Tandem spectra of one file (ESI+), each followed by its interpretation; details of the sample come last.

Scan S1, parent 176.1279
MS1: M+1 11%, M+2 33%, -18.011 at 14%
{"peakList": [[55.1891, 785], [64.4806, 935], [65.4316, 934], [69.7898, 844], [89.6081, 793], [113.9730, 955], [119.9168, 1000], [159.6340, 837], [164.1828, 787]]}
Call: Tentative composition C8H18NO3+. Much of the strong signal is not assigned to this ion. Eluted at 9.4 min. CE 50.

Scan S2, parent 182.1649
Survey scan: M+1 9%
{"peakList": [[47.2431, 225], [48.2394, 194], [111.0918, 360, "C6H11N2+ (loss of C4H9N)"], [112.6086, 209], [139.1228, 1000, "C8H15N2+ (loss of C2H5N)"]]}
Call: Composition C10H20N3+; not identified further. (p = 1.00). Eluted at 9.4 min. CE 50.

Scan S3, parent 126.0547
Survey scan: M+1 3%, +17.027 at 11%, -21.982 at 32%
{"peakList": [[76.1332, 92], [76.4693, 99], [99.3300, 101], [108.0443, 1000, "C6H6NO+ (loss of H2O)"], [126.0552, 380, "C6H8NO2+ precursor"]]}
Call: C6H8NO2+; most likely C6H7NO2 as [M+H]+. No structure assigned. This scan alone may not settle the call. (p = 0.71). Eluted at 9.4 min. CE 50.

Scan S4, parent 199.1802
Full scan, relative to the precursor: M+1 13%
{"peakList": [[71.1538, 238], [73.3223, 221], [74.0965, 1000, "C4H12N+ (loss of C7H11NO)"], [94.4964, 215], [100.0757, 271, "C5H10NO+ (loss of C6H13N)"], [152.8700, 225], [191.3338, 265]]}
Call: C11H23N2O+; most likely C11H22N2O as [M+H]+. No structure assigned. Class: Organic carbonic acids and derivatives. (p = 0.85). Eluted at 9.4 min. CE 50.
Candidates for C11H22N2O [M+H]+, with the chance of each: 3-cyclohexyl-1,1-diethylurea, CCN(CC)C(=O)NC1CCCCC1, p=37%; other, p=63%

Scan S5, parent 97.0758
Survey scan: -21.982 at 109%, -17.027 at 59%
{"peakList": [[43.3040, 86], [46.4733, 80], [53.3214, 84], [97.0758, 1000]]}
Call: Composition C5H9N2+; not identified further. This scan alone may not settle the call. Eluted at 9.4 min. CE 50.

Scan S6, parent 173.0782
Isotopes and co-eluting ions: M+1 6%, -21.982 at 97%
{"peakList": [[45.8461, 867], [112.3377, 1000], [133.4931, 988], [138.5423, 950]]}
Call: Composition C6H14NaO4+; not identified further. This ion alone may not settle the call. Much of the strong signal is not assigned to this ion. Eluted at 9.4 min. CE 50.

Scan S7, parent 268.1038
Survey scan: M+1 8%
{"peakList": [[66.8234, 187], [86.6252, 203], [94.1097, 229], [124.2850, 192], [136.0618, 1000, "C5H6N5+ (loss of C5H8O4)"]]}
Call: Composition C10H14N5O4+; not identified further. This scan alone may not settle the call. (p = 0.91). Eluted at 9.4 min. CE 50.
Candidates for C10H13N5O4 [M+H]+, with the chance of each: 2-(hydroxymethyl)-5-(2-imino-1H-purin-9-yl)oxolane-3,4-diol, N=c1nc2c(c[nH]1)ncn2C1OC(CO)C(O)C1O, p=12%; Adenosine, Nc1ncnc2c1ncn2C1OC(CO)C(O)C1O, p=4%; 2-(6-aminopurin-9-yl)oxane-3,4,5-triol, Nc1ncnc2c1ncn2C1OCC(O)C(O)C1O, p=3%; Nc1nncc2c1ncn2C1OC(CO)C(O)C1O, p=3%; other, p=78%

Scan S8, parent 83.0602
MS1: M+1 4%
{"peakList": [[42.0338, 1000, "C2H4N+ (loss of C2H3N)"], [42.1300, 32], [45.4754, 31], [46.2059, 31], [63.9247, 30], [83.0603, 342, "C4H7N2+ precursor"]]}
Call: Composition C4H7N2+; not identified further. This scan alone may not settle the call. (p = 0.97). Eluted at 9.4 min. CE 50.

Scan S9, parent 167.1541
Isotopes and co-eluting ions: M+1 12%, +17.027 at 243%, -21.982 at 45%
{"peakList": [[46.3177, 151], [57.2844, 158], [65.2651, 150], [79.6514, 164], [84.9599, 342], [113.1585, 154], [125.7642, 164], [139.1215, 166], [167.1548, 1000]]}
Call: Composition C10H19N2+; not identified further. This ion alone may not settle the call. Much of the strong signal is not assigned to this ion. Eluted at 9.4 min. CE 50.

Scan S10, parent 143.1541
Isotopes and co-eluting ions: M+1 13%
{"peakList": [[50.8433, 94], [69.3759, 101], [72.0808, 438, "C4H10N+ (loss of C4H9N)"], [100.1120, 1000, "C6H14N+ (loss of C2H5N)"], [116.4809, 95], [136.9088, 119]]}
Call: C8H19N2+; most likely C8H18N2 as [M+H]+. No structure assigned. (p = 0.82). Eluted at 9.5 min. CE 50.

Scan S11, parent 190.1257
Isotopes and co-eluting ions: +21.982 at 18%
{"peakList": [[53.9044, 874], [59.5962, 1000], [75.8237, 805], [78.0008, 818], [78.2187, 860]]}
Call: Composition C9H20NOS+; not identified further. This scan alone may not settle the call. Much of the strong signal is not assigned to this ion. Eluted at 9.5 min. CE 50.

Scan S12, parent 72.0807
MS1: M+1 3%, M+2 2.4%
{"peakList": [[44.0495, 140, "C2H6N+ (loss of C2H4)"], [45.1488, 44], [55.0542, 352, "C4H7+ (loss of NH3)"], [57.0572, 54], [57.2209, 49], [58.2336, 55], [63.3303, 50], [70.1360, 51], [72.0808, 1000, "C4H10N+ precursor"]]}
Call: C4H10N+; most likely C4H9N as [M+H]+. No structure assigned. (p = 0.91). Eluted at 9.5 min. CE 50.
Candidates, with the chance of each: Pyrrolidine, C1CCNC1 as [M+H]+, p=21%; 1-amino-2-methylpropan-2-ol, CC(C)(O)CN as [M+H-H2O]+, p=5%; other, p=74%

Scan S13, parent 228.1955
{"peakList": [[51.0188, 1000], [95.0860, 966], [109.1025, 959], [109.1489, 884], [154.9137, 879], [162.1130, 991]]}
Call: Tentative composition C13H26NO2+. Much of the strong signal is not assigned to this ion. The spectrum may be mixed. Eluted at 9.5 min. CE 50.

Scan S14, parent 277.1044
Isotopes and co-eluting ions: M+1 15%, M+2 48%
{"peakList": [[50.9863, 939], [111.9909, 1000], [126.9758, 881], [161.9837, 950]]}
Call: Tentative composition C10H22KO6+. This ion alone may not settle the call. Much of the strong signal is not assigned to this ion. Eluted at 9.5 min. CE 50.

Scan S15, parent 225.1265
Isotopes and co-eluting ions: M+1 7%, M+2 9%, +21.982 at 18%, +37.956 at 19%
{"peakList": [[58.0650, 877, "C3H8N+ (loss of C5H13NO3S)"], [71.2316, 342], [129.8166, 432], [159.7700, 372], [168.0689, 1000, "C5H14NO3S+ (loss of C3H7N)"]]}
Call: Composition C8H21N2O3S+; not identified further. (p = 0.99). Eluted at 9.5 min. CE 50.
Candidates for C8H21N2O3S [M]+, with the chance of each: 3-aminopropyl-dimethyl-(3-sulfopropyl)azanium, C[N+](C)(CCCN)CCCS(=O)(=O)O, p=30%; other, p=70%

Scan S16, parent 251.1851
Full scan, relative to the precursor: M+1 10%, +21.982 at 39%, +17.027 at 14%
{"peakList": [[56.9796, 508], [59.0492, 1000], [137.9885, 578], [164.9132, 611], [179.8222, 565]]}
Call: Tentative composition C12H27O5+. Much of the strong signal is not assigned to this ion. Eluted at 9.5 min. CE 50.

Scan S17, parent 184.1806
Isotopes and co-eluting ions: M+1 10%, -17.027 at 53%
{"peakList": [[42.4217, 176], [50.3788, 170], [72.0806, 1000, "C4H10N+ (loss of C6H12N2)"], [98.0964, 281, "C6H12N+ (loss of C4H10N2)"], [102.4024, 180], [113.1076, 511, "C6H13N2+ (loss of C4H9N)"], [117.4744, 190], [127.5360, 187], [176.6489, 183]]}
Call: C10H22N3+; most likely C10H21N3 as [M+H]+. No structure assigned. (p = 0.91). Eluted at 9.5 min. CE 50.
Candidates for C10H21N3 [M+H]+, with the chance of each: N'-(3,4,5,6-tetrahydro-2H-azepin-7-yl)butane-1,4-diamine, NCCCCNC1=NCCCCC1, p=18%; other, p=82%

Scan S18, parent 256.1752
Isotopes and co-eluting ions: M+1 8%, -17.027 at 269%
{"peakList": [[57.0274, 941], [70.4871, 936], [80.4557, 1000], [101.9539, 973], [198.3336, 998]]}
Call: Tentative composition C10H26NO6+. This ion alone may not settle the call. Much of the strong signal is not assigned to this ion. Eluted at 9.5 min. CE 50.

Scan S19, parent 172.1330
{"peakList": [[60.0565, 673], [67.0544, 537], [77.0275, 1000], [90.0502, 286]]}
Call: Tentative composition C9H18NO2+. The spectrum may be mixed. Eluted at 9.5 min. CE 50.

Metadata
Organism: Homo sapiens (uninfected)
Mass spectrometer: Thermo Orbitrap Exploris 240
Dose: 41 µM
Health: uninfected
Time: 12 h
Material: red blood cells
This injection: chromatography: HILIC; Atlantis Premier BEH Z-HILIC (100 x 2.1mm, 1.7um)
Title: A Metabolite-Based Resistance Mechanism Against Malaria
